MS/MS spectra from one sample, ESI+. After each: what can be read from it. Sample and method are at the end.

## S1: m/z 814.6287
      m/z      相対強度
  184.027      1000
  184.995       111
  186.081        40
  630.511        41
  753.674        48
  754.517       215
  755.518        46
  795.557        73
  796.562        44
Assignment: Tentative composition C46H89NO8P+. A better scan would help confirm this. Retention 1323 s.

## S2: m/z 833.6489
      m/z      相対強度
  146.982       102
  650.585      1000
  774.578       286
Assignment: Likely the lipid SM 42:3;O2 (C47H91N2O6P, [M+Na]+). Retention 1336 s.
Fragment ions: 146.982 C2H5NaO4P+; 774.578 C44H82NNaO6P+ (C3H9N lost)

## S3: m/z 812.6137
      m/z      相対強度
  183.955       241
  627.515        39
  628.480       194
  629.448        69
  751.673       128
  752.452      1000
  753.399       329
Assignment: Ion formula C46H87NO8P+; adduct and structure open. A better scan would help confirm this. Much of the strong signal is not assigned to this ion. Retention 1316 s.

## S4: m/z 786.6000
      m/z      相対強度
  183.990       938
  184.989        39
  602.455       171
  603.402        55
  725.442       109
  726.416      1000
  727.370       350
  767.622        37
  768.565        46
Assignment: Tentative composition C44H85NO8P+. A better scan would help confirm this. Much of the strong signal is not assigned to this ion. Retention 1312 s.

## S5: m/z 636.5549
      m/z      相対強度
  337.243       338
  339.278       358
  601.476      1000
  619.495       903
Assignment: Ion formula C39H74NO5+; adduct and structure open. A better scan would help confirm this. Much of the strong signal is not assigned to this ion. Retention 1343 s.

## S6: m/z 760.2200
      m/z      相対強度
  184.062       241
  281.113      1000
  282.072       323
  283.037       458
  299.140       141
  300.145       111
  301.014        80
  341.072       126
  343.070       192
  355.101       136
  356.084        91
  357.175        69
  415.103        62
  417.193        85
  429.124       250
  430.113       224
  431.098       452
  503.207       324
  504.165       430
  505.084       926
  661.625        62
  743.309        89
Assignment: Reads as siloxane background ion. A better scan would help confirm this. Retention 1363 s.

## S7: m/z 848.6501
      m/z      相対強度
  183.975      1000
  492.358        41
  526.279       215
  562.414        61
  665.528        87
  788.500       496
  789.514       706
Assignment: Tentative composition C50H91NO7P+. A better scan would help confirm this. Much of the strong signal is not assigned to this ion. Retention 1362 s.

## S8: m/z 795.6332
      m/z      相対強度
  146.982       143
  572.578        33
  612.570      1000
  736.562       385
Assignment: Ion C44H89N2NaO6P+, likely [M+Na]+ of C44H89N2O6P; structure open. Retention 1362 s.
Fragment ions: 146.982 C2H5NaO4P+; 736.562 C41H80NNaO6P+ (C3H9N lost)

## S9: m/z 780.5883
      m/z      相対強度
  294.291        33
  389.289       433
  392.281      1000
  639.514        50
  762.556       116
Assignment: Tentative composition C45H83NO7P+. Retention 1359 s.

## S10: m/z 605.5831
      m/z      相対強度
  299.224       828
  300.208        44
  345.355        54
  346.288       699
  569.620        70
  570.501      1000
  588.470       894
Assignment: Reads as inorganic or metal-containing ion. A better scan would help confirm this. Retention 1355 s.

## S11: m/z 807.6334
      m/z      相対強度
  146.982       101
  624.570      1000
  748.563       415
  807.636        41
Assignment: Tentatively the lipid SM 40:2;O2 (C45H89N2O6P, [M+Na]+). Retention 1332 s.
Fragment ions: 146.982 C2H5NaO4P+; 748.563 C42H80NNaO6P+ (C3H9N lost); 807.636 precursor

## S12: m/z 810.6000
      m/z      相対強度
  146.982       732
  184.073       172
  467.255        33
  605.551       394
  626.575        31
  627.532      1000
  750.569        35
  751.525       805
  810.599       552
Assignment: Tentative composition C44H86NNaO8P+. A better scan would help confirm this. Retention 1326 s.
Fragment ions: 146.982 C2H5NaO4P+; 605.551 C39H73O4+; 751.525 C41H77NaO8P+ (C3H9N lost); 810.599 precursor

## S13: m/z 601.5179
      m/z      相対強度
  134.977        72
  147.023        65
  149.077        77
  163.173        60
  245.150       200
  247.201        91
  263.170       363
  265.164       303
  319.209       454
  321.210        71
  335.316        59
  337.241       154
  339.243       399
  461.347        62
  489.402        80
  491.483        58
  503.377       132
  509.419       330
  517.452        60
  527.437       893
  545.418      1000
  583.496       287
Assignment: Tentative composition C39H69O4+. A better scan would help confirm this. Much of the strong signal is not assigned to this ion. Retention 1345 s.

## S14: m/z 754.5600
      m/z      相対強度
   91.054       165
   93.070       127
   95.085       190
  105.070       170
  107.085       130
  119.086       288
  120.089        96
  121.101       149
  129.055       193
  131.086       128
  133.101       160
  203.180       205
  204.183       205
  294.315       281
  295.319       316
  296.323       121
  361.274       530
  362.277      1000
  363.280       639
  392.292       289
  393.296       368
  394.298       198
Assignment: Fragments with one fitting formula: 133.101 C10H13+, 131.086 C10H11+, 129.055 C6H9O3+, 121.101 C9H13+, 119.086 C9H11+, 107.085 C8H11+, 105.070 C8H9+, 95.085 C7H11+, 93.070 C7H9+, 91.054 C7H7+. Often a marker: 91.054 (benzyl or tropylium); isomers are possible. Retention 1305 s.

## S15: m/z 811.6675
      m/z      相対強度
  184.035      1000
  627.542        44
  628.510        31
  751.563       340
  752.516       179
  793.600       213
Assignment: Tentative composition C47H92N2O6P+. A better scan would help confirm this. Much of the strong signal is not assigned to this ion. Retention 1351 s.

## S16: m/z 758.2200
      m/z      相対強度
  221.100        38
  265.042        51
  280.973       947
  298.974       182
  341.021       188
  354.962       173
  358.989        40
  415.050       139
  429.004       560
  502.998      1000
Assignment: Reads as siloxane background ion. A better scan would help confirm this. Retention 1361 s.

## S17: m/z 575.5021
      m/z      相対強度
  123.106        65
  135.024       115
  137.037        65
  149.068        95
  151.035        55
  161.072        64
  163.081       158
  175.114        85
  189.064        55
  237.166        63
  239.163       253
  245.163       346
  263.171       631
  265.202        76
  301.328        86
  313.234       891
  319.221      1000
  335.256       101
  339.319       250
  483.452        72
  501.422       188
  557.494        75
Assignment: Tentative composition C37H67O4+. Much of the strong signal is not assigned to this ion. Retention 1339 s.

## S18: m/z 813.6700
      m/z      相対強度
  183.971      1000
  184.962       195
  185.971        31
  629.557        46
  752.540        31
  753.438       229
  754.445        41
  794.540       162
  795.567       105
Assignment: Tentative composition C47H92N2O6P+. The selected precursor is its M+2 isotope peak. Retention 1326 s.

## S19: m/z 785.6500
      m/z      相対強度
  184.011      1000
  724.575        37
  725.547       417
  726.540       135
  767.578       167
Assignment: Tentative composition C45H90N2O6P+. A better scan would help confirm this. Retention 1350 s.

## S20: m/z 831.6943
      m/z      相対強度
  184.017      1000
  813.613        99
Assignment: Likely the lipid SM 42:1;O3 (C47H95N2O7P, [M+H]+). A better scan would help confirm this. Retention 1351 s.
Fragment ions: 184.017 C7H7NO3P+

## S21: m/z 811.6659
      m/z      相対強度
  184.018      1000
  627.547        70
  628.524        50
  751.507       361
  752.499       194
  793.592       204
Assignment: Tentative composition C47H92N2O6P+. A better scan would help confirm this. Retention 1326 s.
Fragment ions: 627.547 C38H76O4P+

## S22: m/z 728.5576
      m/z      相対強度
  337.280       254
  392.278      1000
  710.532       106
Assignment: Likely the lipid PE 36:1 (C41H80NO8P, [M+H-H2O]+). A better scan would help confirm this. Retention 1320 s.
Fragment ions: 392.278 C23H38NO4+

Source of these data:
Species: Homo sapiens
Mass spectrometer: LTQ Velos ETD
Method: LC-MS/MS lipidomics, positive mode
Clinical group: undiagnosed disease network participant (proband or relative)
Material: blood plasma
Study: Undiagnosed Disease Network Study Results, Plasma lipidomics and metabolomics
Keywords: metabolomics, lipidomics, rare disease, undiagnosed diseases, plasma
